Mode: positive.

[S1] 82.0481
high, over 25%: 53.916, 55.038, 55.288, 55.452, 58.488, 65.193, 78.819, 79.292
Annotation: Composition C4H5N2+; not identified further. The selected precursor is its M+1 isotope peak. Observed at 380 s. Collision energy 53.

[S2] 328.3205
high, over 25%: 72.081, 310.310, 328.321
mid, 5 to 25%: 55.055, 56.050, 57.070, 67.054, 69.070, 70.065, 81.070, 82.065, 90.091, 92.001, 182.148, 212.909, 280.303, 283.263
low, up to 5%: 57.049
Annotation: C20H42NO2+; most likely C20H41NO2 as [M+H]+. No structure assigned. This scan alone may not settle the call. Confidence 0.91. Observed at 373 s. Collision energy 53.
Peaks:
328.321 precursor
310.310 C20H40NO+ (loss of H2O)
283.263 C18H35O2+ (loss of C2H7N)
90.091 C4H12NO+
82.065 C5H8N+
81.070 C6H9+
72.081 C4H10N+
70.065 C4H8N+
69.070 C5H9+
67.054 C5H7+
57.070 C4H9+
56.050 C3H6N+
55.055 C4H7+
Candidates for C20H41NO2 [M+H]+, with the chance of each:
2-(dimethylamino)ethyl hexadecanoate, CCCCCCCCCCCCCCCC(=O)OCCN(C)C 0.15
1-(dimethylamino)ethyl hexadecanoate, CCCCCCCCCCCCCCCC(=O)OC(C)N(C)C 0.08
something else 0.77

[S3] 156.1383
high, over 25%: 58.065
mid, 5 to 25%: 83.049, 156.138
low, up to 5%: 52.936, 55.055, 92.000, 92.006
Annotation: Likely Triacetonamine, CC1(C)CC(=O)CC(C)(C)N1 (C9H17NO, [M+H]+). Confidence 0.85. Observed at 383 s. Collision energy 53.
Peaks:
156.138 precursor
83.049 C5H7O+ (loss of C4H11N)
58.065 C3H8N+ (loss of C6H10O)
Candidates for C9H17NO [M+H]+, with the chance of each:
Triacetonamine, CC1(C)CC(=O)CC(C)(C)N1 0.85
something else 0.15

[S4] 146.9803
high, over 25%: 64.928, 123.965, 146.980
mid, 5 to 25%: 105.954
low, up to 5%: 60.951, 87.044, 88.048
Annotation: Reads as inorganic or metal-containing ion. Confidence 0.80. Observed at 367 s. Collision energy 53.

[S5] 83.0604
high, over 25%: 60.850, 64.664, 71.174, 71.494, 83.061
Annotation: Composition C4H7N2+; not identified further. This scan alone may not settle the call. Much of the strong signal is not assigned to this ion. Observed at 370 s. Collision energy 53.

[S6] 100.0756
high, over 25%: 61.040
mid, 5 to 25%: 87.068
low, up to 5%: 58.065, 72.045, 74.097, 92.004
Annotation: Composition C5H10NO+; not identified further. Much of the strong signal is not assigned to this ion. Observed at 363 s. Collision energy 53.

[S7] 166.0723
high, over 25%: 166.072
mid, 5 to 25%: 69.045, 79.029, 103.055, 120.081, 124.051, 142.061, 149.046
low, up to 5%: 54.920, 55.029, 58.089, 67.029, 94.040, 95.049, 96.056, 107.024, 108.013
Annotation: [M+H]+ of C6H7N5O; best candidate, uncertain: 7-MeG, Cn1cnc2nc(N)nc(O)c21. Confidence 0.61. Observed at 383 s. Collision energy 53.
Peaks:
166.072 precursor
149.046 C6H5N4O+ (loss of NH3)
124.051 C5H6N3O+ (loss of CH2N2)
107.024 C5H3N2O+ (loss of CH5N3)
96.056 C4H6N3+ (loss of C2H2N2O)
94.040 C4H4N3+ (loss of C2H4N2O)
79.029 C4H3N2+ (loss of C2H5N3O)
69.045 C3H5N2+ (loss of C3H3N3O)
67.029 C3H3N2+ (loss of C3H5N3O)
55.029 C2H3N2+
Candidates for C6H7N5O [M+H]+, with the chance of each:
7-MeG, Cn1cnc2nc(N)nc(O)c21 0.61
2-amino-7,8-dihydro-3H-pteridin-4-one, Nc1nc2c(c(=O)[nH]1)N=CCN2 0.06
9-Methylguanine, Cn1cnc2c(O)nc(N)nc21 0.06
something else 0.27

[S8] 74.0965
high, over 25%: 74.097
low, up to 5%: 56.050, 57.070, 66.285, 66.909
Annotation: Composition C4H12N+; not identified further. Observed at 363 s. Collision energy 53.

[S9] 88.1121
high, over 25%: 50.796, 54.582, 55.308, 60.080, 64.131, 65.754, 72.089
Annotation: Composition C5H14N+; not identified further. This scan alone may not settle the call. Much of the strong signal is not assigned to this ion. Observed at 363 s. Collision energy 53.

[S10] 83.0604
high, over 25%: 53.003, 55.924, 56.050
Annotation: C4H7N2+; most likely C4H6N2 as [M+H]+. No structure assigned. Observed at 370 s. Collision energy 53.

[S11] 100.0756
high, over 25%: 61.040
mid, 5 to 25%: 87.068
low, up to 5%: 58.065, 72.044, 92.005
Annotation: Best ion formula, uncertain: C5H10NO+. Much of the strong signal is not assigned to this ion. Observed at 386 s. Collision energy 53.

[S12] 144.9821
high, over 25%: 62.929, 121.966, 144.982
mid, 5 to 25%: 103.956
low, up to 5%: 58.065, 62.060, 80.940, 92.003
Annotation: Reads as inorganic or metal-containing ion. Confidence 0.80. Observed at 373 s. Collision energy 53.

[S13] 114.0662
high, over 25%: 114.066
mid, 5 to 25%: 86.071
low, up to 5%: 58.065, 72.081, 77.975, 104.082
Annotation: C4H8N3O+; most likely C4H7N3O as [M+H]+. No structure assigned. Observed at 370 s. Collision energy 53.

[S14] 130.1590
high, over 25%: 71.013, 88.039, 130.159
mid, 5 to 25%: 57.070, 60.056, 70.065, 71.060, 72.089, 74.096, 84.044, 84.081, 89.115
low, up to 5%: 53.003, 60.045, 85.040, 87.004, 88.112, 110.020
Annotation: Composition C8H20N+; not identified further. Much of the strong signal is not assigned to this ion. The spectrum may be mixed. Observed at 373 s. Collision energy 53.

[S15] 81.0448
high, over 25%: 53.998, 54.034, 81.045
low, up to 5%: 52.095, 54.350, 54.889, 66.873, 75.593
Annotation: C4H5N2+; most likely C4H4N2 as [M+H]+. No structure assigned. Confidence 0.88. Observed at 366 s. Collision energy 53.
Peaks:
81.045 precursor
54.034 C3H4N+ (loss of HCN)
Candidates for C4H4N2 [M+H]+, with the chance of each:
Pyrimidine, c1cncnc1 0.29
Pyridazine, c1ccnnc1 0.07
Pyrazine, c1cnccn1 0.07
something else 0.57

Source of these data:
Organism: Mus musculus
Mass spectrometer: Thermo Q Exactive Orbitrap
Material: duodenum intestinal content
Treatment: vehicle (saline)
Time: 4 h after injection
Run details: sample source: Intestinal content; treatment group: Vehicle; chromatography: HILIC; Merck SeQuant ZIC-HILIC (150 x 2.1 mm, 5 µm)
Study: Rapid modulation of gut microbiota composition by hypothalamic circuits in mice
